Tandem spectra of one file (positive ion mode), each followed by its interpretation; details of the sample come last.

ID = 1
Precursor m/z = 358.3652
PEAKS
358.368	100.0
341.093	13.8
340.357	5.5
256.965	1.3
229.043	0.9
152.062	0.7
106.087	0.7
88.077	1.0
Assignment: Precursor loses H2O to 340.357. Small ions: 106.087 C4H12NO2+, 88.077 C4H10NO+. Elutes at 231 s.

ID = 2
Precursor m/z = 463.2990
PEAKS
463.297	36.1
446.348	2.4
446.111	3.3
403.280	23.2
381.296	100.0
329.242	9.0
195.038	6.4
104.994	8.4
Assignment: Ranked ion formulas (unconfirmed): C22H43N2O8+, score 0.13. Precursor loses C2H4O2 to 403.280. Elutes at 234 s.

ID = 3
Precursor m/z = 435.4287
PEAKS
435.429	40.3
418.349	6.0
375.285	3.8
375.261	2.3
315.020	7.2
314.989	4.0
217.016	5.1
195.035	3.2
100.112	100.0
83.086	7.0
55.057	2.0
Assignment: Likely formula C28H54N2O ([M+H]+, ion C28H55N2O+). Elutes at 239 s.
Peak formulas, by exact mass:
83.086 = C6H11+
100.112 = C6H14N+
435.429 = C28H55N2O+ (precursor)

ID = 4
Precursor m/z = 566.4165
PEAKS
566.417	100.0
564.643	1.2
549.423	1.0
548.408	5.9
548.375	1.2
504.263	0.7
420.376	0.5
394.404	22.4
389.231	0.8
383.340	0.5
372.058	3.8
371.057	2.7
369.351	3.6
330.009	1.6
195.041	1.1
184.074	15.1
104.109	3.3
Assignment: Tentatively the lipid LPC 21:0 (C29H60NO7P, [M+H]+). Elutes at 240 s.
Peak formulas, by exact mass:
184.074 = C5H15NO4P+
195.041 = C6H12O5P+
369.351 = C27H45+ loss of C2H16NO7P
394.404 = C26H52NO+ loss of C3H9O6P
548.408 = C29H59NO6P+ loss of H2O
566.417 = C29H61NO7P+ (precursor)

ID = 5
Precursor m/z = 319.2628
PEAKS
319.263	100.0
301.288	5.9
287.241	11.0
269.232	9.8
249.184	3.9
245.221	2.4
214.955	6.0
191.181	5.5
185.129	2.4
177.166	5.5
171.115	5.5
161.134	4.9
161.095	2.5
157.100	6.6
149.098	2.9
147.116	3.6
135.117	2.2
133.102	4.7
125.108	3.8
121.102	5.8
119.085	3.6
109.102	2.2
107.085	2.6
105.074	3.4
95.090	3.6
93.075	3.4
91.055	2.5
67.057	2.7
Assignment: Ion formula probably C21H35O2+. Elutes at 244 s.

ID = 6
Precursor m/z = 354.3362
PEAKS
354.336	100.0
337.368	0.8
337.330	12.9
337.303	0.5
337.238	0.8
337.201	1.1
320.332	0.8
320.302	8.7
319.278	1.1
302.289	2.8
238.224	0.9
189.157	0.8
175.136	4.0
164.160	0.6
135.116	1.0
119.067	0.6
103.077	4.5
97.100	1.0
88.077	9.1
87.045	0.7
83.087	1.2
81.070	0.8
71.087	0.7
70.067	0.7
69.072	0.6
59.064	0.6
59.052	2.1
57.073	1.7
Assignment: Ion formula probably C22H44NO2+. Another ion of the same compound would help confirm this. Elutes at 246 s.

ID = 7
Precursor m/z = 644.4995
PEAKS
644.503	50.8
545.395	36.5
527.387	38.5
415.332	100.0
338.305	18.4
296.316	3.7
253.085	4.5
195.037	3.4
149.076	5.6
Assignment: Ranked ion formulas (unconfirmed): C36H71NO6P+, score 0.63. The first would be C36H70NO6P as [M+H]+. Assuming C36H71NO6P+: assigned ions: 545.395 C30H58O6P+, 527.387 C30H56O5P+, 415.332 C24H48O3P+, 338.305 C21H40NO2+. Elutes at 250 s.

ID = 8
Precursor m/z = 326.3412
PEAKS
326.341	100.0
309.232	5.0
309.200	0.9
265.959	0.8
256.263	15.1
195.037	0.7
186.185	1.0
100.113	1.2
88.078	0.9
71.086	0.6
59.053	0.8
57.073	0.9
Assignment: Likely formula C21H43NO ([M+H]+, ion C21H44NO+). Elutes at 251 s.
Chance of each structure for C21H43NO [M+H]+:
N-(3-methylbutyl)hexadecanamide, CCCCCCCCCCCCCCCC(=O)NCCC(C)C (7%)
amylamine-C16:0, CCCCCCCCCCCCCCCC(=O)NCCCCC (4%)
CCCCCCCCCCCCCCCC(=O)NCC(C)CC (in silico) (4%)
none of these (85%)
Peak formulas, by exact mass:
71.086 = C5H11+
100.113 = C6H14N+
186.185 = C11H24NO+ loss of C10H20
256.263 = C16H34NO+ loss of C5H10
326.341 = C21H44NO+ (precursor)

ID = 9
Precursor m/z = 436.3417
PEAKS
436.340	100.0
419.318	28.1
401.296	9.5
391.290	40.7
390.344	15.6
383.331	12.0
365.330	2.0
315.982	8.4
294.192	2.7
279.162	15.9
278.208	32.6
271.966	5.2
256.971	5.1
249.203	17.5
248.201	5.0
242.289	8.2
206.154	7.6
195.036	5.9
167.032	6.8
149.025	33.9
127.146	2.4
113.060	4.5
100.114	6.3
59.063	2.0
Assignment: Ion formula probably C26H46NO4+. This scan alone may not settle the call. Elutes at 252 s.

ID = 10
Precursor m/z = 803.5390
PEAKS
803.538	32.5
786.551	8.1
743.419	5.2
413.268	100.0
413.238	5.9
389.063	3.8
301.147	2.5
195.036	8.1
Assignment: Ion formula probably C48H76NaO8+. Elutes at 253 s.

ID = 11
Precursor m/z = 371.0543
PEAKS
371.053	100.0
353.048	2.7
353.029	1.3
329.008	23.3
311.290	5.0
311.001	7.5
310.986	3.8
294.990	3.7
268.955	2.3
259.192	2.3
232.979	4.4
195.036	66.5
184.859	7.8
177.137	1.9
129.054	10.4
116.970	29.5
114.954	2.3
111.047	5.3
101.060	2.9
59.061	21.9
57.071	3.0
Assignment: Ion formula probably C22H11O6+. Possibly formed in the source. Elutes at 254 s.

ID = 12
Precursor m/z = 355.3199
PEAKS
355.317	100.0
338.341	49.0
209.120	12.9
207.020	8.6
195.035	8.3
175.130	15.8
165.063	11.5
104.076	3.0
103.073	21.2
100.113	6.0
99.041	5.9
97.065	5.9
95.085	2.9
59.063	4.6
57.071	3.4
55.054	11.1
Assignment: Small ions: 100.113 C6H14N+, 57.071 C4H9+, 55.054 C4H7+. Elutes at 256 s.

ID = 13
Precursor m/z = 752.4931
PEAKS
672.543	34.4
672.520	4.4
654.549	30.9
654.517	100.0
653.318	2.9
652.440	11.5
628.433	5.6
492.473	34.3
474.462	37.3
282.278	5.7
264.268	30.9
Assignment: Likely formula C38H73NO11S ([M+H]+, ion C38H74NO11S+). Likely class: Sphingolipids. Elutes at 258 s.
Peak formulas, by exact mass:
264.268 = C18H34N+
282.278 = C18H36NO+
652.440 = C36H62NO9+ loss of C2H12O2S
654.517 = C34H72NO10+ loss of C4H2OS
672.543 = C38H74NO8+ loss of SO3

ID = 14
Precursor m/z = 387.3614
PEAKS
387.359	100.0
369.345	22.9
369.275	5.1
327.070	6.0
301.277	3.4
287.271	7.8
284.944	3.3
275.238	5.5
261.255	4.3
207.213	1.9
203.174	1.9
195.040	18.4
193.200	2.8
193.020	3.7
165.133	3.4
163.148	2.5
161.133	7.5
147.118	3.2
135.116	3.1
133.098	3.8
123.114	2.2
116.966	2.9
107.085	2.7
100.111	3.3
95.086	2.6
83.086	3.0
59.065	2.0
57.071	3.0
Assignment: Small ions: 163.148 C12H19+, 161.133 C12H17+, 147.118 C11H15+, 100.111 C6H14N+, 95.086 C7H11+, 83.086 C6H11+, 57.071 C4H9+. Elutes at 259 s.

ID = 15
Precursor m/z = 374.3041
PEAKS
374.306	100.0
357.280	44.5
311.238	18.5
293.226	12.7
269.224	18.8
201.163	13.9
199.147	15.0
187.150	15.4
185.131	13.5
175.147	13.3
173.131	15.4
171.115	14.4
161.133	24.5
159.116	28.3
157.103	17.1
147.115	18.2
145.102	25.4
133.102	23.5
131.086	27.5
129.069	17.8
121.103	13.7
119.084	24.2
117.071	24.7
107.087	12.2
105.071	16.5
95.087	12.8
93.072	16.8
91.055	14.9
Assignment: Ion formula probably C24H40NO2+. Elutes at 263 s.
Peak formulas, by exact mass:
91.055 = C7H7+
105.071 = C8H9+
107.087 = C8H11+
117.071 = C9H9+
119.084 = C9H11+
129.069 = C10H9+
131.086 = C10H11+
133.102 = C10H13+
145.102 = C11H13+
157.103 = C12H13+
159.116 = C12H15+
161.133 = C12H17+
173.131 = C13H17+
175.147 = C13H19+ loss of C11H21NO2
201.163 = C15H21+ loss of C9H19NO2
293.226 = C22H29+ loss of C2H11NO2
311.238 = C22H31O+ loss of C2H9NO
357.280 = C24H37O2+ loss of NH3
374.306 = C24H40NO2+ (precursor)

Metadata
Organism or sample type: Mus musculus
Treatment: control diet
Time: 36 weeks of age
Method: QTOF positive mode
Material: sciatic nerve
Genotype: wild type
Strain: BL6 (C57BL/6J)
Project: Metabolomics Workbench ST000780 - GNPS - High fat diet and sciatic nerves functions
Keywords: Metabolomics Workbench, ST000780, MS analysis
